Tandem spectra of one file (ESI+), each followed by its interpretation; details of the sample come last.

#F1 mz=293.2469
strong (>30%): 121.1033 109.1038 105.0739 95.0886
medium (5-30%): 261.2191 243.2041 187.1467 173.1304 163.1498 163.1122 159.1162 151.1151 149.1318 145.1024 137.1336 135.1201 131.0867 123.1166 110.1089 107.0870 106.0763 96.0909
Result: Low-mass fragments fit 137.1336 C10H17+. Formula: undetermined. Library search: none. Observed at 6.9 min.

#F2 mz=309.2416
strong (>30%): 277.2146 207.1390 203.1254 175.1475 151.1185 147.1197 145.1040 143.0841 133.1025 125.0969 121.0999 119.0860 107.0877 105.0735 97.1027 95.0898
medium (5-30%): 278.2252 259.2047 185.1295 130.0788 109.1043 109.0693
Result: Main product ions: 133.1025 C10H13+, 125.0969 C8H13O+, 119.0860 C9H11+, 97.1027 C7H13+. Ion formula probably C19H33O3+. Observed at 7.0 min.

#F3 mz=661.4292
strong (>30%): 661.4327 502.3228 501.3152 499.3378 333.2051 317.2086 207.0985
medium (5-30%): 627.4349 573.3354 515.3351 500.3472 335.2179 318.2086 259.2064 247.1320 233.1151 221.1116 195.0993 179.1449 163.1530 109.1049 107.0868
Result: Low-mass fragments fit 107.0868 C8H11+. Formula: undetermined. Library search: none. Observed at 7.4 min.

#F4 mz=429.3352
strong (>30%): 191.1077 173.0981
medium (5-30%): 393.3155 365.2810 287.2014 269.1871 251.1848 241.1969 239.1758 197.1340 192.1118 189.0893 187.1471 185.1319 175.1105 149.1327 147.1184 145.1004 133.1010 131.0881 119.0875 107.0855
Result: Neutral losses: 2 H2O to 393.3155. Likely formula C28H44O3 ([M+H]+, ion C28H45O3+). (p = 0.72). Observed at 7.4 min.
Candidates for C28H44O3 [M+H]+, with the chance of each: Ergosterol peroxide, CC(C)C(C)C=CC(C)C1CCC2C1(C)CCC1C23C=CC2(CC(O)CCC12C)OO3: 0.23 | 3beta,5alpha-dihydroxyergosta-7,22-dien-6-one, CC(C)C(C)C=CC(C)C1CCC2C3=CC(=O)C4(O)CC(O)CCC4(C)C3CCC21C: 0.22 | Ananstrep C, CC(C)C(C)C=CC(C)C1CCC2C3=C(CCC21C)C1(C)CCC(O)CC12OC2C3O: 0.07 | not listed: 0.48

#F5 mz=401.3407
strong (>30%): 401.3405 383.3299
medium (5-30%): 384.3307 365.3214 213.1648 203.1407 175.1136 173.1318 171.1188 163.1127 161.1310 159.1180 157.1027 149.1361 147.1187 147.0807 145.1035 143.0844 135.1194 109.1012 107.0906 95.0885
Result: Neutral losses: 2 H2O to 365.3214. The ion is C27H45O2+. Observed at 8.2 min.

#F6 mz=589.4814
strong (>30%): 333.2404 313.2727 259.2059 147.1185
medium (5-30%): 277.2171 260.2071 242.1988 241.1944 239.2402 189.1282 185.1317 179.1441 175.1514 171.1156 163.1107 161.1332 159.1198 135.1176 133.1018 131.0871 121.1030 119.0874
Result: Low-mass fragments fit 161.1332 C12H17+, 147.1185 C11H15+, 135.1176 C10H15+, 133.1018 C10H13+, 131.0871 C10H11+. Formula: undetermined. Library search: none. Observed at 8.5 min.

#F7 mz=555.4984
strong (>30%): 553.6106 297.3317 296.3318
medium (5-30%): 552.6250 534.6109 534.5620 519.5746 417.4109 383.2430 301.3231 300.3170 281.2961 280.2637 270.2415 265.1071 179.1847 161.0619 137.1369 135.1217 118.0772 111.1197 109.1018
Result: Low-mass fragments fit 109.1018 C8H13+. Formula: undetermined. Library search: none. Observed at 8.6 min.

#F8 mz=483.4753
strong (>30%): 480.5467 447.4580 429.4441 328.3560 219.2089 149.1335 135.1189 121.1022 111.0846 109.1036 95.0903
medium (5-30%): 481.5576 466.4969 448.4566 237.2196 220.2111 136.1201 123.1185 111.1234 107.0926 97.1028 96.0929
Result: Neutral losses: 2 H2O to 447.4580. Low-mass fragments fit 149.1335 C11H17+, 123.1185 C9H15+, 121.1022 C9H13+. Formula: undetermined. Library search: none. Observed at 8.9 min.

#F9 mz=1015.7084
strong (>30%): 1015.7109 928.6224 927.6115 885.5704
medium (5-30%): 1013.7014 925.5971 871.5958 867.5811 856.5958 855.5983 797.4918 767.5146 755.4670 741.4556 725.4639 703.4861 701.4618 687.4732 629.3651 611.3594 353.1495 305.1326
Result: Formula: undetermined. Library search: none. Observed at 8.9 min.

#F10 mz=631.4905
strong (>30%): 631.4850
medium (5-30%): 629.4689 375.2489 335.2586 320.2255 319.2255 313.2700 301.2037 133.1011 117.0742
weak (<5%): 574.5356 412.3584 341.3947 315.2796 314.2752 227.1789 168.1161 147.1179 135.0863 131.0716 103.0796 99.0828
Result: Low-mass fragments fit 147.1179 C11H15+, 131.0716 C6H11O3+. Formula: undetermined. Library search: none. Observed at 9.3 min.

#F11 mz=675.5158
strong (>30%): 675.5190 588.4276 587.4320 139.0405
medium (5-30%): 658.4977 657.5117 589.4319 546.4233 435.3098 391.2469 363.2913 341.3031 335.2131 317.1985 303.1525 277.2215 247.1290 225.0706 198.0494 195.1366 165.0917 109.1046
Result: Neutral losses: H2O to 657.5117. Low-mass fragments fit 139.0405 C7H7O3+. Formula: undetermined. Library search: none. Observed at 9.5 min.

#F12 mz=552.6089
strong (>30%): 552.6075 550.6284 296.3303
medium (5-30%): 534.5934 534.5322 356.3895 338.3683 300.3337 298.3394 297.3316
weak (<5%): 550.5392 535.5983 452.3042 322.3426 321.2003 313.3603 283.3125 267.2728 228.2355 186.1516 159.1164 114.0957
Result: Ion formula probably C37H78NO+. Observed at 10.0 min.

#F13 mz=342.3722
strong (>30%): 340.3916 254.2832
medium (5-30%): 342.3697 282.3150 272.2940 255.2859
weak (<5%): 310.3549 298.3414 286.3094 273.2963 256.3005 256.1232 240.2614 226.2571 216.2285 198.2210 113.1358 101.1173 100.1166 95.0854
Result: Ion formula probably C22H48NO+. The call may need more than this one scan. Much of the strong signal is not assigned to this ion. Observed at 10.5 min.

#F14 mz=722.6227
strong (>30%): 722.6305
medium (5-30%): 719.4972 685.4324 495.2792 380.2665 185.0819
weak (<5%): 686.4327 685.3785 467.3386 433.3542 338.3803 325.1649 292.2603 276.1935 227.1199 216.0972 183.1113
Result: Ion formula probably C42H85NNaO6+. Another ion of the same compound would help confirm this. Observed at 11.6 min.

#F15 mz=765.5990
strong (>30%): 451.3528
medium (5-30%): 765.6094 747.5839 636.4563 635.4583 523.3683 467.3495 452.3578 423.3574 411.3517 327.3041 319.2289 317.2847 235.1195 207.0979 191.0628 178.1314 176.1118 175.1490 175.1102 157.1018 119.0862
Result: Low-mass fragments fit 157.1018 C12H13+, 119.0862 C9H11+. Formula: undetermined. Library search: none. Observed at 11.8 min.

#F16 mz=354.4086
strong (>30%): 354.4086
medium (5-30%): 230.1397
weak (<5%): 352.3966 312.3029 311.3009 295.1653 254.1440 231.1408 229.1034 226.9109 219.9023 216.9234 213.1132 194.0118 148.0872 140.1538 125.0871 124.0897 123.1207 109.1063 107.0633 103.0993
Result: Ion formula probably C24H52N+. Observed at 12.3 min.

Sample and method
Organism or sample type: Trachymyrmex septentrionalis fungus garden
MS platform: maXis
Treatment: untreated (dry)
Extract: dichloromethane:methanol 2:1
Material: fungus garden
Time: day 4
Title: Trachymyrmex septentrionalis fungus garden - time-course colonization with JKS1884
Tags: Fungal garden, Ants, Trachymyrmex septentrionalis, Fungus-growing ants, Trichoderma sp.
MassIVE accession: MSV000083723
